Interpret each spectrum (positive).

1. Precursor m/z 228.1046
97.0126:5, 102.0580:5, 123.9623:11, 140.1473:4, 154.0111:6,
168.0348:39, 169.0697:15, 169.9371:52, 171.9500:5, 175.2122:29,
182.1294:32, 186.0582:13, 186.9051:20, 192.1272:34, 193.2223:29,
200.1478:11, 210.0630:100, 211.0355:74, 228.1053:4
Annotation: Mass differences fit HCl to 192.1272, C3H6 to 186.0582. Retention 34.0 min.

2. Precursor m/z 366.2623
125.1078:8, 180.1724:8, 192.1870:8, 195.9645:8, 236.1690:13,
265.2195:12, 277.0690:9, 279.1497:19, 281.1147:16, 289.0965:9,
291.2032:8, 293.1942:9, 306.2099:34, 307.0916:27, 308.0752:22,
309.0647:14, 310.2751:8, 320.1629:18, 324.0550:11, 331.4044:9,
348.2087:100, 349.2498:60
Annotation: Tentative composition C21H36NO4+. This scan alone may not settle the call. Some main peaks are unassigned, so the spectrum may be mixed. Retention 32.2 min.

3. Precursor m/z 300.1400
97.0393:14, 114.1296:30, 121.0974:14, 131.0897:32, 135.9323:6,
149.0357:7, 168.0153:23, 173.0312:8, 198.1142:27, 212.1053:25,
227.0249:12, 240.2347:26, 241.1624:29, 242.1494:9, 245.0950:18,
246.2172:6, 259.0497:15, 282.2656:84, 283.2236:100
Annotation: Small ions: 121.0974 C4H13N2O2+, 97.0393 C4H5N2O+. Retention 30.7 min.

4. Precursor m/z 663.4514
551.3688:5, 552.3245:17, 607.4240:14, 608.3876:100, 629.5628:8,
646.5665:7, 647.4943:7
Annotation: The ion is C42H64O4P+. This scan alone may not settle the call. Some main peaks are unassigned, so the spectrum may be mixed. Retention 31.0 min.

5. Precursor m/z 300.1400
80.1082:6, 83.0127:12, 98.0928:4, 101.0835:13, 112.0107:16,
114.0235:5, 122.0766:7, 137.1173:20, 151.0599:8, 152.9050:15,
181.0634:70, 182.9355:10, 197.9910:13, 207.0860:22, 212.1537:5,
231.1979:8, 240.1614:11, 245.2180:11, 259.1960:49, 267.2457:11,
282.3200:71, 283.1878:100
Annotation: Small ions: 151.0599 C5H11O5+, 83.0127 C4H3O2+. Retention 33.2 min.

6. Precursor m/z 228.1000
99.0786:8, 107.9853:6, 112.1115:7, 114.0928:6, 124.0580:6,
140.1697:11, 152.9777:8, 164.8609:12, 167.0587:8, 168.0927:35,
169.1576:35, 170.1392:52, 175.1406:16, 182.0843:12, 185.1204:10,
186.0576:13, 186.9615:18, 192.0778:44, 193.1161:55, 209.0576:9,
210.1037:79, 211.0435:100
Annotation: Unknown. Retention 32.3 min.

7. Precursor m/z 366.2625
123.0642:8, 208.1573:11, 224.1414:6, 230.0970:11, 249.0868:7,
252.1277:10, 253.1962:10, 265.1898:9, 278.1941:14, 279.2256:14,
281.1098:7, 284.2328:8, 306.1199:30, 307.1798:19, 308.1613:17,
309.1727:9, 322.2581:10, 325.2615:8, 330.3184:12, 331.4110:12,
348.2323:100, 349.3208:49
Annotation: Tentative composition C21H36NO4+. This scan alone may not settle the call. Some main peaks are unassigned, so the spectrum may be mixed. Retention 32.8 min.

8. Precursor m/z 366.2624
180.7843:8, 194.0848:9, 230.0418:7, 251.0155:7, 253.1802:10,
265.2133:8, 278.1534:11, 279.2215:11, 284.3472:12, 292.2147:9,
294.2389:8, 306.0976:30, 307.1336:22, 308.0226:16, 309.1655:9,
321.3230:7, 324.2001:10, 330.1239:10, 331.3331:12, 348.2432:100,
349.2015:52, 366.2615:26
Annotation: Tentative composition C21H36NO4+. This scan alone may not settle the call. Some main peaks are unassigned, so the spectrum may be mixed. Retention 30.8 min.

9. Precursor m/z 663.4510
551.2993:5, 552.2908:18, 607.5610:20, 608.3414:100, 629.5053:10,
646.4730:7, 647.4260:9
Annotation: The ion is C42H64O4P+. This scan alone may not settle the call. Some main peaks are unassigned, so the spectrum may be mixed. Retention 32.6 min.

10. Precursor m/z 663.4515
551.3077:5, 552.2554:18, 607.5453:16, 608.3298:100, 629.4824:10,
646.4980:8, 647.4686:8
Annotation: The ion is C42H64O4P+. This scan alone may not settle the call. Some main peaks are unassigned, so the spectrum may be mixed. Retention 33.9 min.

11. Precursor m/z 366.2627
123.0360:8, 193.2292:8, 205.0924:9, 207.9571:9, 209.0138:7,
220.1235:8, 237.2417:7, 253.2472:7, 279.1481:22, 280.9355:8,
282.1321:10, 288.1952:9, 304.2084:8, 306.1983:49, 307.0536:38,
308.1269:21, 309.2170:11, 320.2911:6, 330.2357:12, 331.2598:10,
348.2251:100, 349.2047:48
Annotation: Tentative composition C21H36NO4+. Some main peaks are unassigned, so the spectrum may be mixed. Retention 33.2 min.

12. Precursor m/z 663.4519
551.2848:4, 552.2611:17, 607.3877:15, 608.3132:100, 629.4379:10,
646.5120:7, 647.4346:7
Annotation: The ion is C42H64O4P+. This scan alone may not settle the call. Some main peaks are unassigned, so the spectrum may be mixed. Retention 33.0 min.

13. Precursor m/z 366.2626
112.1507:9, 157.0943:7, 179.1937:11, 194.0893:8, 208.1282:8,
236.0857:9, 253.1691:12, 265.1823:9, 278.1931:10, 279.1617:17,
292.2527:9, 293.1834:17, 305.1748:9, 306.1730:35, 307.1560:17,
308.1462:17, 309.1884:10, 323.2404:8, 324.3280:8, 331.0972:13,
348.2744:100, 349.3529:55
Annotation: Tentative composition C21H36NO4+. Some main peaks are unassigned, so the spectrum may be mixed. Retention 30.3 min.

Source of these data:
Species: Homo sapiens
Instrument: LTQ Velos ETD
Clinical group: undiagnosed disease patient or relative
Material: cerebrospinal fluid
Method: LC-MS/MS lipidomics, positive mode
Project: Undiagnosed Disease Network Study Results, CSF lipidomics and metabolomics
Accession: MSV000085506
